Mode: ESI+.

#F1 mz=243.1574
++++ [> 70 %]: 225.150 [C13H21O3+ loss of H2O],207.135 [C13H19O2+ loss of 2 H2O]
+++ [30–70 %]: 189.128 [C13H17O+ loss of 3 H2O],153.091 [C9H13O2+ loss of C4H10O2],143.105 [C8H15O2+]
++ [10–30 %]: 226.155,201.192,166.098,163.097 [C7H15O4+ loss of C6H8],149.095 [C10H13O+ loss of C3H10O3],141.072,131.036 [C5H7O4+],128.082,109.100 [C8H13+]
Best ion formula, uncertain: C13H23O4+. This scan alone may not settle the call. Estimated probability 0.83. Elutes at 2.5 min.

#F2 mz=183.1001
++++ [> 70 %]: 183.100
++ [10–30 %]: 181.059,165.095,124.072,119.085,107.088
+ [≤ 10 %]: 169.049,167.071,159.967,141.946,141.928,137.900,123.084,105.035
Best ion formula, uncertain: C10H15O3+. This scan alone may not settle the call. Elutes at 2.5 min.

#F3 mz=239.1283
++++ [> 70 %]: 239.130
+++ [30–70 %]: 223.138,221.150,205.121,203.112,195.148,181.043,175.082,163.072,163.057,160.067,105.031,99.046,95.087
Best ion formula, uncertain: C13H19O4+. This scan alone may not settle the call. Much of the strong signal is not assigned to this ion. Elutes at 2.5 min.

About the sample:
Source given for the study: environmental samples
Mass spectrometer: maXis
Run details: treatment: cadaver decomposition; material: soil swab near human cadaver; method: reverse phase C18, positive ESI, maXis II; setting: temperate forest facility
Project: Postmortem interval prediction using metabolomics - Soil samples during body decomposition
